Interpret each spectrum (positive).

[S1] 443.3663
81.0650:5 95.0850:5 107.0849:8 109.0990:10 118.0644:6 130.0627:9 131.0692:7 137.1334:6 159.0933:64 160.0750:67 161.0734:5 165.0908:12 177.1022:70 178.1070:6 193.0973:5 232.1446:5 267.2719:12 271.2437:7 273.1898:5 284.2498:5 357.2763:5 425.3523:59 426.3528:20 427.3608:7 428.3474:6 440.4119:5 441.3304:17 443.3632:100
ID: Mass differences fit H2O to 425.3523. Fragments with one fitting formula: 165.0908 C10H13O2+, 118.0644 C8H8N+, 107.0849 C8H11+. No formula scored well. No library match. Retention time: 459 s.

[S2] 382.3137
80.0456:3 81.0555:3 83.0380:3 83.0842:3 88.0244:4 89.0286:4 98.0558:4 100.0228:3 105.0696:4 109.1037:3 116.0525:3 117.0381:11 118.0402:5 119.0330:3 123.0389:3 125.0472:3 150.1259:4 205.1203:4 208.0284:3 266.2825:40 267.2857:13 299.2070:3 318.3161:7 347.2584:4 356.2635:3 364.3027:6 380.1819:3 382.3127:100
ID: Mass differences fit H2O to 364.3027. Fragments with one fitting formula: 105.0696 C8H9+. No formula scored well. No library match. Retention time: 459 s.

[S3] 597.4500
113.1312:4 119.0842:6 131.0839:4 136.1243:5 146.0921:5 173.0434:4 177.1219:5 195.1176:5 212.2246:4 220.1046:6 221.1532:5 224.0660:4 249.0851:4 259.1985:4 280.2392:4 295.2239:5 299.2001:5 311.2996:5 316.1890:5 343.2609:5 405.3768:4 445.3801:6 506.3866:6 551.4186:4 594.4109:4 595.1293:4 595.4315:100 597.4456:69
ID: Ion formula probably C38H61O5+. A better scan would help confirm this. Retention time: 461 s.

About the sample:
Organism or sample type: Homo sapiens
Instrument: maXis
Sample metadata: material: feces; extract: methanol-water (1:1); method: reverse phase C18, ESI positive, maXis II; clinical group: healthy
Study: twin study
Repository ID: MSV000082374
